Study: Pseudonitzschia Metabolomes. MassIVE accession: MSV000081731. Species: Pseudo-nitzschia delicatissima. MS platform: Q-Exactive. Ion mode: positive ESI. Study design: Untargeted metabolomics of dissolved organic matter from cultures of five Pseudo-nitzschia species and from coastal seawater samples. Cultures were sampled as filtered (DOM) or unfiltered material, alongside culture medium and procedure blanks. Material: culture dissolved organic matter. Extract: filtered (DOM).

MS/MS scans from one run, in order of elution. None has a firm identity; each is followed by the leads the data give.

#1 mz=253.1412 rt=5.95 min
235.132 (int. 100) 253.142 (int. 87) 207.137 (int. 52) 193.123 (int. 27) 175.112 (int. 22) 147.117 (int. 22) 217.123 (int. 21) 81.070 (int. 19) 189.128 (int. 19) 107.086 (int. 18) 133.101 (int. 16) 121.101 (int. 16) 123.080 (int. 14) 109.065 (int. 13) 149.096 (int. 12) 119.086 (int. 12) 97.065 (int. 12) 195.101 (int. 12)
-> Small ions: 97.065 C6H9O+, 81.070 C6H9+. No formula scored well. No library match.

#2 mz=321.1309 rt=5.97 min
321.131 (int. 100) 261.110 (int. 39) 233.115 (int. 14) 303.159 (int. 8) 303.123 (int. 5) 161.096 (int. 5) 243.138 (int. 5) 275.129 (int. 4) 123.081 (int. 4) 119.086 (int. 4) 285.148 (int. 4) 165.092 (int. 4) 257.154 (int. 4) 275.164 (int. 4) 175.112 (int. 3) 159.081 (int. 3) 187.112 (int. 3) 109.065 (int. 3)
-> Ion C15H22NaO6+, likely [M+Na]+ of C15H22O6; structure open.
Fragment ions: 109.065: C7H9O+ | 119.086: C9H11+ | 123.081: C8H11O+ | 159.081: C11H11O+ | 161.096: C11H13O+ | 165.092: C10H13O2+ | 175.112: C12H15O+ | 187.112: C13H15O+ | 233.115: C12H18NaO3+ loss of C3H4O3 | 261.110: C13H18NaO4+ loss of C2H4O2 | 321.131: C15H22NaO6+ (precursor)

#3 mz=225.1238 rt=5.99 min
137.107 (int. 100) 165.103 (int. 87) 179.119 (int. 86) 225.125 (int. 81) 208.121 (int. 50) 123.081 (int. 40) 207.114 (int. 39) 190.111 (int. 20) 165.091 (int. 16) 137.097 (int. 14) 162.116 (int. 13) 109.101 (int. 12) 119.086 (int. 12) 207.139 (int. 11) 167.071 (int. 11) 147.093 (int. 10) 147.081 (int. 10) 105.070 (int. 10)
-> Ion C11H17N2O3+, likely [M+H]+ of C11H16N2O3; structure open.
Fragment ions: 105.070: C8H9+ | 109.101: C8H13+ | 119.086: C9H11+ | 123.081: C8H11O+ | 137.097: C9H13O+ loss of C2H4N2O2 | 137.107: C8H13N2+ loss of C3H4O3 | 147.081: C10H11O+ loss of CH6N2O2 | 147.093: C9H11N2+ loss of C2H6O3 | 162.116: C10H14N2+• | 165.091: C10H13O2+ loss of CH4N2O | 165.103: C9H13N2O+ loss of C2H4O2 | 167.071: C9H11O3+ loss of C2H6N2 | 179.119: C10H15N2O+ loss of CH2O2 | 190.111: C11H14N2O+• | 208.121: C11H16N2O2+• | 225.125: C11H17N2O3+ (precursor)

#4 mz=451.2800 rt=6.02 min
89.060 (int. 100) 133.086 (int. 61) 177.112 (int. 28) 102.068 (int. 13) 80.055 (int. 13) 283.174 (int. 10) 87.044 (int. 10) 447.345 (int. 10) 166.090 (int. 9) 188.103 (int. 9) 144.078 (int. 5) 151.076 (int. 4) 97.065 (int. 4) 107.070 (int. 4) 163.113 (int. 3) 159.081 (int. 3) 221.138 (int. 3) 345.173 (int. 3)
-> Tentative composition C24H39N2O6+. A better scan would help confirm this.
Fragment ions: 87.044: C4H7O2+ | 151.076: C9H11O2+

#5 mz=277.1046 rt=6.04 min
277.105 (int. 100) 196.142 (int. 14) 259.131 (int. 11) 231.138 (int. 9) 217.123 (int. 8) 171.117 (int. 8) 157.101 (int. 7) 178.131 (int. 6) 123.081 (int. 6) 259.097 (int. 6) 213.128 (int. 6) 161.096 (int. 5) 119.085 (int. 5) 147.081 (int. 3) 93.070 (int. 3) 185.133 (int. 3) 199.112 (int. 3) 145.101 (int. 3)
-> Ion C13H18NaO5+, likely [M+Na]+ of C13H18O5; structure open.

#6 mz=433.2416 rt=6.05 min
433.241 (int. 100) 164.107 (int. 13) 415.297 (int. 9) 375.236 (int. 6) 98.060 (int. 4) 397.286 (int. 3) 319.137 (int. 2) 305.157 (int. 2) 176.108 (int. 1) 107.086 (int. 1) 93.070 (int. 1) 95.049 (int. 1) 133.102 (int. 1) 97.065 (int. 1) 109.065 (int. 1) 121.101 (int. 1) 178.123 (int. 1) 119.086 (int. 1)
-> Composition C19H38NaO9+; not identified further. A better scan would help confirm this.

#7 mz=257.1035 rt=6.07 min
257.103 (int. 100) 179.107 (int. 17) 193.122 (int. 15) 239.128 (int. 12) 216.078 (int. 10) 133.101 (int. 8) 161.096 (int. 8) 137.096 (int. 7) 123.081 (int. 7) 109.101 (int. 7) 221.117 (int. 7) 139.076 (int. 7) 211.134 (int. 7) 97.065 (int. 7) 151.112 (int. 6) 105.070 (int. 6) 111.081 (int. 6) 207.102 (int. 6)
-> Tentative composition C13H13N4O2+. This spectrum alone may not be enough to confirm it.

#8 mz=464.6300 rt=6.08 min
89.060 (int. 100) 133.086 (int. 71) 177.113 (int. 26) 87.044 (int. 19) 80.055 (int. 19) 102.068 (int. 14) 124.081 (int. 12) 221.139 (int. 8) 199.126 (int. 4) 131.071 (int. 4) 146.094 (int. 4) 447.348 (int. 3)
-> Small ions: 133.086 C6H13O3+, 89.060 C4H9O2+, 87.044 C4H7O2+. No formula scored well. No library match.

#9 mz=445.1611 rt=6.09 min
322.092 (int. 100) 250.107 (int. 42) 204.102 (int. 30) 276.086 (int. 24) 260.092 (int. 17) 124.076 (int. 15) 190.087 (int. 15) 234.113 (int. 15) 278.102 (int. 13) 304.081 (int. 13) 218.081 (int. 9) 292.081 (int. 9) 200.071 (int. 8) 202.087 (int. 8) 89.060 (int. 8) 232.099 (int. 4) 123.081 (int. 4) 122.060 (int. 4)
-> Tentative composition C22H25N2O8+.
Fragment ions: 89.060: C4H9O2+ | 123.081: C8H11O+ | 124.076: C7H10NO+ | 190.087: C11H12NO2+ | 200.071: C12H10NO2+ | 202.087: C12H12NO2+ | 204.102: C12H14NO2+ | 218.081: C12H12NO3+ | 234.113: C13H16NO3+ | 250.107: C13H16NO4+ | 260.092: C14H14NO4+ | 276.086: C14H14NO5+ | 278.102: C14H16NO5+ | 292.081: C14H14NO6+ | 304.081: C15H14NO6+ | 322.092: C15H16NO7+

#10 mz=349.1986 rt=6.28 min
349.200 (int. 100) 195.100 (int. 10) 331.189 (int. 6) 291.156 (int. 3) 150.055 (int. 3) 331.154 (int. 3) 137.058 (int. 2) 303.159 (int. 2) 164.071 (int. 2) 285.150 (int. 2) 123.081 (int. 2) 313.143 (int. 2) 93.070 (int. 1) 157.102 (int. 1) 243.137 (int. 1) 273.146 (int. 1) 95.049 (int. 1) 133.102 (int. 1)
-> Tentative composition C18H30NaO5+. This spectrum alone may not be enough to confirm it.
Fragment ions: 93.070: C7H9+ | 95.049: C6H7O+ | 123.081: C8H11O+ | 133.102: C10H13+ | 157.102: C12H13+ | 195.100: C9H16NaO3+ | 243.137: C16H19O2+ | 273.146: C15H22NaO3+ loss of C3H8O2 | 331.189: C18H28NaO4+ loss of H2O | 349.200: C18H30NaO5+ (precursor)

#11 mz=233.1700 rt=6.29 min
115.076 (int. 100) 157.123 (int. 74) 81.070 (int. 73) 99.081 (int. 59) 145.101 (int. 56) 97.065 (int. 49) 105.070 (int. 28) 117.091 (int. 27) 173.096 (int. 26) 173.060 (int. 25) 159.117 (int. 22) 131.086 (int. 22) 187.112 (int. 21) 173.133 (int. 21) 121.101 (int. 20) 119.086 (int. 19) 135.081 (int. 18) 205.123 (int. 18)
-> Small ions: 99.081 C6H11O+. No formula scored well. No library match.

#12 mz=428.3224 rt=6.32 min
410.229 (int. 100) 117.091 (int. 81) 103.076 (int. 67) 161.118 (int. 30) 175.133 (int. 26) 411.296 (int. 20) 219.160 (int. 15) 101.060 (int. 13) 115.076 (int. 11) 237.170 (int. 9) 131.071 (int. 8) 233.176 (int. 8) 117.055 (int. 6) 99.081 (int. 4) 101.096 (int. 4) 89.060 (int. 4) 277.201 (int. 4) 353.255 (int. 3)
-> Ion C20H46NO8+, likely [M+NH4]+ of C20H42O8; structure open.
Fragment ions: 99.081: C6H11O+ | 101.060: C5H9O2+ | 103.076: C5H11O2+ | 115.076: C6H11O2+ | 117.055: C5H9O3+ | 117.091: C6H13O2+ | 131.071: C6H11O3+ | 161.118: C8H17O3+ | 175.133: C9H19O3+ | 219.160: C11H23O4+ | 233.176: C12H25O4+ | 237.170: C11H25O5+ | 411.296: C20H43O8+ loss of NH3

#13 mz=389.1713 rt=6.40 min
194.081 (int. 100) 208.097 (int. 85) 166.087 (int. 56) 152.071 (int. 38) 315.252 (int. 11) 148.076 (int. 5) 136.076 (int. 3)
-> Ion C20H25N2O6+, likely [M+H]+ of C20H24N2O6; structure open.
Possible structures for C20H24N2O6 [M+H]+ (probability): COC(=O)CCc1c(Cc2[nH]c(C=O)c(C)c2CCC(=O)O)[nH]c(C=O)c1C (0.45) | other (0.55)
Fragment ions: 148.076: C9H10NO+ | 152.071: C8H10NO2+ | 166.087: C9H12NO2+ | 194.081: C10H12NO3+ | 208.097: C11H14NO3+

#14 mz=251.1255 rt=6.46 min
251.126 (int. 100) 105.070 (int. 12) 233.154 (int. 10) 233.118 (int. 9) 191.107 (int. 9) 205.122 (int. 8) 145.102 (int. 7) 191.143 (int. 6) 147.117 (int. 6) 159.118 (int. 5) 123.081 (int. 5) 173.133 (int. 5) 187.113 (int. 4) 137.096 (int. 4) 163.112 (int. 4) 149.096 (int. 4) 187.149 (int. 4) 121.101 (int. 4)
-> Ion C12H20NaO4+, likely [M+Na]+ of C12H20O4; structure open.
Fragment ions: 105.070: C8H9+ | 121.101: C9H13+ | 123.081: C8H11O+ | 137.096: C9H13O+ | 145.102: C11H13+ | 147.117: C11H15+ | 149.096: C10H13O+ | 159.118: C12H15+ loss of H5NaO4 | 163.112: C11H15O+ loss of CH5NaO3 | 191.107: C12H15O2+ loss of H5NaO2 | 251.126: C12H20NaO4+ (precursor)

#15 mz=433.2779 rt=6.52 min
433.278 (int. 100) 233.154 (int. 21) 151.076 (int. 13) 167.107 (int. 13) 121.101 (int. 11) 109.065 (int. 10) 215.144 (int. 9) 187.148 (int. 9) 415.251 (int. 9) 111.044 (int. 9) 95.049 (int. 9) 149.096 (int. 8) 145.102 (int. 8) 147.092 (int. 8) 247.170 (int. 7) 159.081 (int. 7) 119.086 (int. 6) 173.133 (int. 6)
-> Ion C20H42NaO8+, likely [M+Na]+ of C20H42O8; structure open. Another ion of the same compound would help confirm this.
Fragment ions: 95.049: C6H7O+ | 109.065: C7H9O+ | 111.044: C6H7O2+ | 119.086: C9H11+ | 121.101: C9H13+ | 145.102: C11H13+ | 149.096: C10H13O+ | 151.076: C9H11O2+ | 159.081: C11H11O+ | 167.107: C10H15O2+ | 173.133: C13H17+ | 187.148: C14H19+ | 215.144: C15H19O+ | 233.154: C15H21O2+ | 433.278: C20H42NaO8+ (precursor)
